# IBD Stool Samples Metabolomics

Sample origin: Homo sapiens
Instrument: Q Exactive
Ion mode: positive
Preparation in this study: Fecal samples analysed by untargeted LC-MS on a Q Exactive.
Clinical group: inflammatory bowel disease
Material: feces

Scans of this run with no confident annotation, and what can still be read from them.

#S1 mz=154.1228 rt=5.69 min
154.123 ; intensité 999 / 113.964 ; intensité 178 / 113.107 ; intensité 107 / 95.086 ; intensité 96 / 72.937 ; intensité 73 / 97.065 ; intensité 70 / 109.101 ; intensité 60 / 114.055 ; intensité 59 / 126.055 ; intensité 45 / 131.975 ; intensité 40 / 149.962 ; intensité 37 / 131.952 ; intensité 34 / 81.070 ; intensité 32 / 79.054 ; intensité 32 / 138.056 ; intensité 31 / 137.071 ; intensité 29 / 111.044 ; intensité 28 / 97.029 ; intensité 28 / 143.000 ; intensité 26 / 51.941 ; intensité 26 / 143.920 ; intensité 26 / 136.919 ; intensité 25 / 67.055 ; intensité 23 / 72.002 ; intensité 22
Best ion formula, uncertain: C9H16NO+.

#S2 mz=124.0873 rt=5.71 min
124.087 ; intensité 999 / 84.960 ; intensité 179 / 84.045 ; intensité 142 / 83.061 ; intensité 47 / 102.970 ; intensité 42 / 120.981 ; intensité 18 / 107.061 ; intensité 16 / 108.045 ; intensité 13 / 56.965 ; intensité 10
Best ion formula, uncertain: C6H10N3+. The call may need more than this one scan.

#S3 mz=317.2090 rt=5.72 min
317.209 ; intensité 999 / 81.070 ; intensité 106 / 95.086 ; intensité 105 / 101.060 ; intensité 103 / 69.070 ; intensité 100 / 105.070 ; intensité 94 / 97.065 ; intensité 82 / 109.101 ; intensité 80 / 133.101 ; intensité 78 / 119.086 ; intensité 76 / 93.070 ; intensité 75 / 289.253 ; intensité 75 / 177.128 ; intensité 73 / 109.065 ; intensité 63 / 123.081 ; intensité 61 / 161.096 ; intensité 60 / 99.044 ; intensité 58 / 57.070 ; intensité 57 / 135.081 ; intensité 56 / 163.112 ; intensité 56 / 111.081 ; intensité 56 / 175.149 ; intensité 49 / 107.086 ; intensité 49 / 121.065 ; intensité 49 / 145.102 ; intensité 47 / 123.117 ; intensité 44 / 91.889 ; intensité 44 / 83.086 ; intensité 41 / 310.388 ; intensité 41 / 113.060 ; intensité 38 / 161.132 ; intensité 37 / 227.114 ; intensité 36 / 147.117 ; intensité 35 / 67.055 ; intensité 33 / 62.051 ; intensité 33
Ion C18H30NaO3+, likely [M+Na]+ of C18H30O3; structure open. Likely class: Fatty Acyls. This ion alone may not settle the call. (p = 0.72).
Assigned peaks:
  57.070 C4H9+
  67.055 C5H7+
  69.070 C5H9+
  81.070 C6H9+
  83.086 C6H11+
  93.070 C7H9+
  95.086 C7H11+
  97.065 C6H9O+
  99.044 C5H7O2+
  101.060 C5H9O2+
  105.070 C8H9+
  107.086 C8H11+
  109.065 C7H9O+
  109.101 C8H13+
  111.081 C7H11O+
  113.060 C6H9O2+
  119.086 C9H11+
  121.065 C8H9O+
  123.081 C8H11O+
  123.117 C9H15+
  133.101 C10H13+
  135.081 C9H11O+
  145.102 C11H13+
  147.117 C11H15+
  161.096 C11H13O+
  161.132 C12H17+
  163.112 C11H15O+
  175.149 C13H19+
  177.128 C12H17O+
  317.209 precursor

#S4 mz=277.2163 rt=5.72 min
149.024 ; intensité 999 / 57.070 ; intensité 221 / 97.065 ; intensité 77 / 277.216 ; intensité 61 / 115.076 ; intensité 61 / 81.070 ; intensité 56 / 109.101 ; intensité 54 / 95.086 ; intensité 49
Ion formula C18H29O2+; adduct and structure open. Some main peaks are unassigned, so the spectrum may be mixed.

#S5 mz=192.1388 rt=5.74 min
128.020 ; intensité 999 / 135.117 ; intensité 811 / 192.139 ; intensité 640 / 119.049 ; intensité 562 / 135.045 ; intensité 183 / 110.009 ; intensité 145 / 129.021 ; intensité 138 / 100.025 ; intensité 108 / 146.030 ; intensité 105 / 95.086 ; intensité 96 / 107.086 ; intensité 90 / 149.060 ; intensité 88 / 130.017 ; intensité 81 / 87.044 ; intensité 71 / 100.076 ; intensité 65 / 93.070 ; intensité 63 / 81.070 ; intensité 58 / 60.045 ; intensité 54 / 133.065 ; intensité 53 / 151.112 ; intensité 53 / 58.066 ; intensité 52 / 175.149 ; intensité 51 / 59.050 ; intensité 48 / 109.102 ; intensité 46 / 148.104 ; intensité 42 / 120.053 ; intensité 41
Best ion formula, uncertain: C12H18NO+.

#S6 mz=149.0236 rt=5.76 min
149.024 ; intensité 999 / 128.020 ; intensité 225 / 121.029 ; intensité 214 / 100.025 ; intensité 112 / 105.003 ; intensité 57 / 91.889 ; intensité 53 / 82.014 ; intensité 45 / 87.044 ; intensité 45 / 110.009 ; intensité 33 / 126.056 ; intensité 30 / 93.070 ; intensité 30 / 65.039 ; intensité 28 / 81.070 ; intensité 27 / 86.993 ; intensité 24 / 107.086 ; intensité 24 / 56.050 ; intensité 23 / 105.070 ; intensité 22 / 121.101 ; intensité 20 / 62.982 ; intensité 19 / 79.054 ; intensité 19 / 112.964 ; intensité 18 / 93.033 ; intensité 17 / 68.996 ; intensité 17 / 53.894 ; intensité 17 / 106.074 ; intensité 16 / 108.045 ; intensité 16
Ion formula C8H5O3+; adduct and structure open. This scan alone may not settle the call.

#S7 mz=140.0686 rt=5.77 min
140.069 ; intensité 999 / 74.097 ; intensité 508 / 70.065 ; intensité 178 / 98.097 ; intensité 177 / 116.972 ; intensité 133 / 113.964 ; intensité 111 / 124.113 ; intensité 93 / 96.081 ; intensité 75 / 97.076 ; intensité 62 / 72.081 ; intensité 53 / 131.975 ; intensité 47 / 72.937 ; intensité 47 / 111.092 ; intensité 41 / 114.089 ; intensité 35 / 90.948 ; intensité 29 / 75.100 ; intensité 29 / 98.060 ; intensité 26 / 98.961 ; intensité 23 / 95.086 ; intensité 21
Low-mass fragments fit 98.060 C5H8NO+, 72.081 C4H10N+, 70.065 C4H8N+. Formula: undetermined. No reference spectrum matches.

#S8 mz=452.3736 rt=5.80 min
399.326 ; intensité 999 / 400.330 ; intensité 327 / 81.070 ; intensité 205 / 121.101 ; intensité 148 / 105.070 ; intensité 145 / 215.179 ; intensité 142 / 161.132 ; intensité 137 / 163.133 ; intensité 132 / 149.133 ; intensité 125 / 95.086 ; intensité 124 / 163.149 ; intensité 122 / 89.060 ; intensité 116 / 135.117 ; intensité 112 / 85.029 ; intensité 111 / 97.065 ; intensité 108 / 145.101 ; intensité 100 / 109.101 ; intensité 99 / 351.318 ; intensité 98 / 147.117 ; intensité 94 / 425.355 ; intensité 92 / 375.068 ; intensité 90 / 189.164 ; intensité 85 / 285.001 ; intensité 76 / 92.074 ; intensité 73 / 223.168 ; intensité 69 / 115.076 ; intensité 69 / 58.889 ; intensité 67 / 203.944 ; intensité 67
Ion C27H50NO4+, likely [M+NH4]+ of C27H46O4; structure open. Likely class: Steroids and steroid derivatives. (p = 0.84).
Chance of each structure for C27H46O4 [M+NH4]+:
  3beta,7beta-Dihydroxy-5beta-cholestan-26-oic acid, CC(CCCC(C)C1CCC2C3C(O)CC4CC(O)CCC4(C)C3CCC12C)C(=O)O 32%
  3beta,12alpha-Dihydroxy-5beta-cholestan-26-oic acid, CC(CCCC(C)C1CCC2C3CCC4CC(O)CCC4(C)C3CC(O)C12C)C(=O)O 5%
  CC(CCCC(C)C1CCC2C3CCC4CC(O)(O)CCC4(C)C3CCC12C)C(=O)O 3%
  something else 60%
Assigned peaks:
  81.070 C6H9+
  85.029 C4H5O2+
  95.086 C7H11+
  97.065 C6H9O+
  105.070 C8H9+
  109.101 C8H13+
  115.076 C6H11O2+
  121.101 C9H13+
  135.117 C10H15+
  145.101 C11H13+
  147.117 C11H15+
  149.133 C11H17+
  161.132 C12H17+
  163.133 C8H19O3+
  163.149 C12H19+
  189.164 C14H21+
  215.179 C16H23+
  399.326 C27H43O2+ loss of 2 H2O + NH3

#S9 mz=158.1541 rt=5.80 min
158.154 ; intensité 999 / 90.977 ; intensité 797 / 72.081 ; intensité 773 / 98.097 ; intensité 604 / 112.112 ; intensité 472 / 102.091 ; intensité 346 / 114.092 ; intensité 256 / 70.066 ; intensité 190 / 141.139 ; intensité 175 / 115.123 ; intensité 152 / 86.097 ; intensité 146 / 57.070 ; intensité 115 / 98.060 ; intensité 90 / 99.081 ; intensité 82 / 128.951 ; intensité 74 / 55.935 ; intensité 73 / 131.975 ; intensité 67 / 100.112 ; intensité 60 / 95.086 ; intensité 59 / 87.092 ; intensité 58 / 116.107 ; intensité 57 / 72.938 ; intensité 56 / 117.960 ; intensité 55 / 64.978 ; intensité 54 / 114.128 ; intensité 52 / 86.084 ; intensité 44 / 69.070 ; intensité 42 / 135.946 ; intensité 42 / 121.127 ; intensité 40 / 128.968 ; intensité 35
Ion C9H20NO+, likely [M+H]+ of C9H19NO; structure open. (p = 0.89).
Assigned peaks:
  57.070 C4H9+
  69.070 C5H9+ loss of C4H11NO
  70.066 C4H8N+ loss of C5H12O
  72.081 C4H10N+ loss of C5H10O
  86.097 C5H12N+ loss of C4H8O
  95.086 C7H11+ loss of C2H9NO
  98.097 C6H12N+ loss of C3H8O
  99.081 C6H11O+ loss of C3H9N
  100.112 C6H14N+ loss of C3H6O
  102.091 C5H12NO+ loss of C4H8
  112.112 C7H14N+ loss of C2H6O
  114.092 C6H12NO+ loss of C3H8
  114.128 C7H16N+ loss of C2H4O
  116.107 C6H14NO+ loss of C3H6
  158.154 precursor

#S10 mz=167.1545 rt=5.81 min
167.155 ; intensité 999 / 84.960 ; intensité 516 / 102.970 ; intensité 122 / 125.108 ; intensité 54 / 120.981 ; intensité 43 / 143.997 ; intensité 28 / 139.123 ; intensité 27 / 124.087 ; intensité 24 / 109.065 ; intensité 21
Best ion formula, uncertain: C10H19N2+. The call may need more than this one scan.

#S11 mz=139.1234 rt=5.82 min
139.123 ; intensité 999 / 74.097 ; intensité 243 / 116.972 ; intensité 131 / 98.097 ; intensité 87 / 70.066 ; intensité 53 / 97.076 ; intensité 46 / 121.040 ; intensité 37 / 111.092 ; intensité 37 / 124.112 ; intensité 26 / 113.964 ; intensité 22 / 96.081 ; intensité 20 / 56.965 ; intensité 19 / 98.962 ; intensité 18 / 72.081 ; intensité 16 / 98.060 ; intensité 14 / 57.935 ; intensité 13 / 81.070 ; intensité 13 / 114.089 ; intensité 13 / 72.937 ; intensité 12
Best ion formula, uncertain: C8H15N2+. This scan alone may not settle the call. (p = 0.72).
Assigned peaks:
  70.066 C4H8N+ loss of C4H7N
  72.081 C4H10N+ loss of C4H5N
  74.097 C4H12N+ loss of C4H3N
  81.070 C6H9+ loss of C2H6N2
  96.081 C6H10N+ loss of C2H5N
  97.076 C5H9N2+ loss of C3H6
  98.097 C6H12N+ loss of C2H3N
  111.092 C6H11N2+ loss of C2H4
  139.123 precursor

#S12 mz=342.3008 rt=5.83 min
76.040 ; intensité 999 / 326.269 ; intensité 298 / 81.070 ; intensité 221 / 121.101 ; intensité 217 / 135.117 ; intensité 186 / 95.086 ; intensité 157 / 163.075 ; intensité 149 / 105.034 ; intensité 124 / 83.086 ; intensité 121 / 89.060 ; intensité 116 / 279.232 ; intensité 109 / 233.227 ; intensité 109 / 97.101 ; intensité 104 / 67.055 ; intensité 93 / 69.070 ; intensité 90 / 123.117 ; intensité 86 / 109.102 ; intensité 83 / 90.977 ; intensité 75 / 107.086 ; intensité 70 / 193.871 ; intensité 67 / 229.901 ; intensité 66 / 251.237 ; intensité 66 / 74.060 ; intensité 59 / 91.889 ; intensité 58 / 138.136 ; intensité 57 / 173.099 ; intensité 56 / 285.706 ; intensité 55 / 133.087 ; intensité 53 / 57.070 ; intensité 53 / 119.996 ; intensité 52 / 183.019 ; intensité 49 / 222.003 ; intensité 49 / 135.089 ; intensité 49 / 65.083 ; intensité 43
Tentatively N-octadecanoyl-glycine, CCCCCCCCCCCCCCCCCC(=O)NCC(=O)O or a related isomer (C20H39NO3, [M+H]+). Likely class: Carboxylic acids and derivatives. (p = 0.68).
Chance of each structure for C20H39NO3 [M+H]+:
  N-octadecanoyl-glycine, CCCCCCCCCCCCCCCCCC(=O)NCC(=O)O 68%
  something else 32%
Assigned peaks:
  57.070 C4H9+
  67.055 C5H7+
  69.070 C5H9+
  74.060 C3H8NO+
  76.040 C2H6NO2+
  81.070 C6H9+
  83.086 C6H11+
  95.086 C7H11+
  97.101 C7H13+
  105.034 C7H5O+
  107.086 C8H11+
  109.102 C8H13+
  121.101 C9H13+
  123.117 C9H15+
  135.117 C10H15+
  233.227 C17H29+
  251.237 C17H31O+ loss of C3H9NO2
  279.232 C18H31O2+ loss of C2H9NO
  326.269 C19H36NO3+ loss of CH4

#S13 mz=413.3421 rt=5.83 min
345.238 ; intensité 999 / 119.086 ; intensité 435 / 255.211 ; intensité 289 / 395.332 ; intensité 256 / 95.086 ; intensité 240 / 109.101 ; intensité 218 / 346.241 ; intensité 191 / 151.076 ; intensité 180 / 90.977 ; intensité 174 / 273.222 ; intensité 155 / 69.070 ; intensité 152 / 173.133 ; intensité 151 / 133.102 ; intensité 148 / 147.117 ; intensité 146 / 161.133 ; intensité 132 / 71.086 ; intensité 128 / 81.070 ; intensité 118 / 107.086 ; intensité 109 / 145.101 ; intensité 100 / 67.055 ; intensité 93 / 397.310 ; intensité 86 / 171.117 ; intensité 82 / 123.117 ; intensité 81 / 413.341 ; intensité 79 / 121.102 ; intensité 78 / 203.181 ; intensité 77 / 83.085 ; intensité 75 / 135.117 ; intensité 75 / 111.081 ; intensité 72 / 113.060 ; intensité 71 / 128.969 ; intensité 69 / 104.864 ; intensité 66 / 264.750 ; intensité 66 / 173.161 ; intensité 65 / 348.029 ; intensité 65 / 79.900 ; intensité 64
Ion formula C28H45O2+; adduct and structure open. (p = 1.00).
Chance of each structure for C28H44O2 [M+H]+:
  1alpha-hydroxyvitamin D2, C=C1C(=CC=C2CCCC3(C)C2CCC3C(C)C=CC(C)C(C)C)CC(O)CC1O 27%
  25-hydroxyvitamin D2, C=C1CCC(O)CC1=CC=C1CCCC2(C)C1CCC2C(C)C=CC(C)C(C)(C)O 7%
  24-hydroxyvitamin D2, C=C1CCC(O)CC1=CC=C1CCCC2(C)C1CCC2C(C)C=CC(C)(O)C(C)C 4%
  something else 62%
Assigned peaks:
  67.055 C5H7+
  69.070 C5H9+
  71.086 C5H11+
  81.070 C6H9+
  83.085 C6H11+
  95.086 C7H11+
  107.086 C8H11+
  109.101 C8H13+
  111.081 C7H11O+
  113.060 C6H9O2+
  119.086 C9H11+
  121.102 C9H13+
  123.117 C9H15+
  133.102 C10H13+
  135.117 C10H15+
  145.101 C11H13+
  147.117 C11H15+
  151.076 C9H11O2+
  161.133 C12H17+
  171.117 C13H15+
  173.133 C13H17+
  203.181 C15H23+
  255.211 C19H27+
  273.222 C19H29O+
  395.332 C28H43O+ loss of H2O
  397.310 C27H41O2+ loss of CH4
  413.341 precursor

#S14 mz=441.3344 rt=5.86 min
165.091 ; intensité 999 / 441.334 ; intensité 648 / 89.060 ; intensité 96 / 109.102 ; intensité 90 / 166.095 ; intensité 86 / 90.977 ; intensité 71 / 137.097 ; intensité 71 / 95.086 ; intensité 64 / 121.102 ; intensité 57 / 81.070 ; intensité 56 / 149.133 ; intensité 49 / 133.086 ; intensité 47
Low-mass fragments fit 165.091 C10H13O2+, 137.097 C9H13O+, 121.102 C9H13+, 109.102 C8H13+, 95.086 C7H11+, 89.060 C4H9O2+, 81.070 C6H9+. Candidate ion formulas, none certain: C24H50KO4+ 0.12; C27H46NaO3+ 0.09. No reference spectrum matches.

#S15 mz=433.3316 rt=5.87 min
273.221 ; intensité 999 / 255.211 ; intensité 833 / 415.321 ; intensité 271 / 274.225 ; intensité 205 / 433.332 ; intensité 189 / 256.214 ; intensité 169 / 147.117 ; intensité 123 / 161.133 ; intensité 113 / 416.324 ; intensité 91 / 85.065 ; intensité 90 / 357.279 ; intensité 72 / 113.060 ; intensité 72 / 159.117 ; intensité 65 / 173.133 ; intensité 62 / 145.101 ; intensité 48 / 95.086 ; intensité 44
Tentatively Barbourgenin, CC1C2C(CC3C4CCC5CC(O)CCC5(C)C4CCC32C)OC12CCC(CO)CO2 or a related isomer (C27H44O4, [M+H]+). (p = 0.50).
Assigned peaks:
  85.065 C5H9O+
  95.086 C7H11+
  113.060 C6H9O2+
  145.101 C11H13+
  147.117 C11H15+
  159.117 C12H15+
  161.133 C12H17+
  173.133 C13H17+
  255.211 C19H27+
  273.221 C19H29O+
  357.279 C24H37O2+ loss of C3H8O2
  415.321 C27H43O3+ loss of H2O
  433.332 precursor

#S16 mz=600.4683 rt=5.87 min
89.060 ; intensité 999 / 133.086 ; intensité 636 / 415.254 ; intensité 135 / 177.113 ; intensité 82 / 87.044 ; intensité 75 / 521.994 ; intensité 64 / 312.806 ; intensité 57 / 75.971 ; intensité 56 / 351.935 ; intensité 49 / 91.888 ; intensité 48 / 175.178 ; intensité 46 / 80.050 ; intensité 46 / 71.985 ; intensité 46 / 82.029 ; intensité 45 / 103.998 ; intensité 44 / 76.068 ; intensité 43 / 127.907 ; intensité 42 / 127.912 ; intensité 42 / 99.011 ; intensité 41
Likely Polidocanol, CCCCCCCCCCCCOCCOCCOCCOCCOCCOCCOCCOCCOCCO or a close isomer (C30H62O10, [M+NH4]+). Likely class: Organooxygen compounds. (p = 0.84).
Chance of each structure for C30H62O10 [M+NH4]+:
  Polidocanol, CCCCCCCCCCCCOCCOCCOCCOCCOCCOCCOCCOCCOCCO 84%
  something else 16%
Assigned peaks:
  87.044 C4H7O2+
  89.060 C4H9O2+
  133.086 C6H13O3+
  177.113 C8H17O4+
  415.254 C18H39O10+
